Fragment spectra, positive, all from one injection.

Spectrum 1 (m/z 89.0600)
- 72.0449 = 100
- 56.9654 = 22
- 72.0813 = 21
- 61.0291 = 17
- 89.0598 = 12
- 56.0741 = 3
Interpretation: The ion is C4H9O2+. This scan alone may not settle the call. Much of the strong signal is not assigned to this ion. Retention 119 s.

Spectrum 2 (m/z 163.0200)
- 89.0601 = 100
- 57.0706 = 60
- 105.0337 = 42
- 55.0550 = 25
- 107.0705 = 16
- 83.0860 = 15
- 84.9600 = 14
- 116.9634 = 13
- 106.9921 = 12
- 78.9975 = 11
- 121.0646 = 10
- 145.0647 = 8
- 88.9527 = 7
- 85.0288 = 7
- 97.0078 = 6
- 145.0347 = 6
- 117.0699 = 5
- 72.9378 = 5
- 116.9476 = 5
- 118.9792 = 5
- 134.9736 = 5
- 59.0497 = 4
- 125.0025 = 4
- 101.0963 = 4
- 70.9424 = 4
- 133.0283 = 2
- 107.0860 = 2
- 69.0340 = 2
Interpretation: Unassigned. Retention 119 s.

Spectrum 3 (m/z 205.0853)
- 149.0229 = 100 = C8H5O3+ from *C(=O)c1ccccc1C(=O)O
- 141.9582 = 35
- 87.0442 = 19 = C4H7O2+
- 113.9634 = 17
- 57.0706 = 11 = C4H9+ from *CCCC
- 159.9690 = 10
- 96.9611 = 8
- 128.9506 = 7
- 158.9733 = 3
- 150.0266 = 3
- 72.9377 = 3
- 118.9423 = 3
- 114.9719 = 2
- 131.9509 = 2
- 140.9864 = 2
- 99.9612 = 2
- 90.9478 = 2
- 146.9967 = 2
Interpretation: [M+H-H2O]+ of C12H14O4, probably Monobutyl phthalate, CCCCOC(=O)c1ccccc1C(=O)O. Retention 121 s.
Structure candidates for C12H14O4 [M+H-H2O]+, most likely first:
  Monobutyl phthalate, CCCCOC(=O)c1ccccc1C(=O)O, p=76%
  something else, p=24%

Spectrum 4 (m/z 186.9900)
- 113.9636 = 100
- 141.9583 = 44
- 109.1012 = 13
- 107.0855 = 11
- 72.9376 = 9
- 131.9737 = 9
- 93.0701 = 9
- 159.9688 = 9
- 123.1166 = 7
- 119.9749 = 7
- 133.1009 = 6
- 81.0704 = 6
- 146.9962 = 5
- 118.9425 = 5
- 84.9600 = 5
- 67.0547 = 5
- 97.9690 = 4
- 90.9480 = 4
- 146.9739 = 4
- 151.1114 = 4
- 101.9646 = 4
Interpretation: Reads as inorganic or metal-containing ion. Retention 121 s.

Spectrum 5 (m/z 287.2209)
- 119.0856 = 100 = C9H11+
- 69.0704 = 95 = C5H9+
- 111.1169 = 71 = C8H15+
- 135.0804 = 33 = C9H11O+
- 107.0495 = 22 = C7H7O+
- 95.0496 = 15 = C6H7O+
- 98.9845 = 7
- 160.9764 = 7
- 124.9999 = 7
- 64.9974 = 5
- 91.0545 = 4 = C7H7+
- 224.9675 = 4
- 254.8354 = 4
- 222.8006 = 4
- 265.8734 = 4
- 55.0548 = 4
- 112.1202 = 4
- 113.9386 = 4
- 71.8839 = 3
- 63.0001 = 3
- 71.0859 = 3
Interpretation: [M+H]+ of C16H30O4, probably 2,2,4-Trimethyl-1,3-pentadienol diisobutyrate, CC(C)C(=O)OCC(C)(C)C(OC(=O)C(C)C)C(C)C. Retention 123 s.
Structure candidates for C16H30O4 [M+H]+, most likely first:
  2,2,4-Trimethyl-1,3-pentadienol diisobutyrate, CC(C)C(=O)OCC(C)(C)C(OC(=O)C(C)C)C(C)C, p=80%
  something else, p=20%

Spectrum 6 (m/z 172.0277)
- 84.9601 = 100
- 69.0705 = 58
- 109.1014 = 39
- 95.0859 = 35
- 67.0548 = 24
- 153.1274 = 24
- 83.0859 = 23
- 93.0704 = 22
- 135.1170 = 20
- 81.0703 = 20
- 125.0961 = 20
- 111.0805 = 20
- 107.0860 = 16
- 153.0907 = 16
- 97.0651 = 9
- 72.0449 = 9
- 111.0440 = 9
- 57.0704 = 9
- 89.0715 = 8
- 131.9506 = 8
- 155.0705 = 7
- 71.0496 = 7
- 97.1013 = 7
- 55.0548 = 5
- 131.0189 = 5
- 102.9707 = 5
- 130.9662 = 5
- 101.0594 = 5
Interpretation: Fragments with one fitting formula: 97.0651 C6H9O+, 93.0704 C7H9+, 67.0548 C5H7+, 55.0548 C4H7+. Retention 123 s.

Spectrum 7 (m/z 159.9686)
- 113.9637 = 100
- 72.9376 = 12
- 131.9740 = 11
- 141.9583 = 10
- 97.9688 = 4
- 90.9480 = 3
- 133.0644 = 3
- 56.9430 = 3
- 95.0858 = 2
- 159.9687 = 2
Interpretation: Reads as inorganic or metal-containing ion. Retention 124 s.

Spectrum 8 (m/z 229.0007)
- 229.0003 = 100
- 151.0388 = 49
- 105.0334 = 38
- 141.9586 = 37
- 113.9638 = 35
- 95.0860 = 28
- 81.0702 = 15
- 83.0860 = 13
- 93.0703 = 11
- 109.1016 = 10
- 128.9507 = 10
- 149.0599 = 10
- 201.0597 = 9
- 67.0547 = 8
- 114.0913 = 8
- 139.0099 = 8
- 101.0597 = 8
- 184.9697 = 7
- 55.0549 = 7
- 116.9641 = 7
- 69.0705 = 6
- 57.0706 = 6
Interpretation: No confident match or formula. Retention 124 s.

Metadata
Organisms in the study include: Bacteria, Fungi
Mass spectrometer: Q Exactive Plus
Study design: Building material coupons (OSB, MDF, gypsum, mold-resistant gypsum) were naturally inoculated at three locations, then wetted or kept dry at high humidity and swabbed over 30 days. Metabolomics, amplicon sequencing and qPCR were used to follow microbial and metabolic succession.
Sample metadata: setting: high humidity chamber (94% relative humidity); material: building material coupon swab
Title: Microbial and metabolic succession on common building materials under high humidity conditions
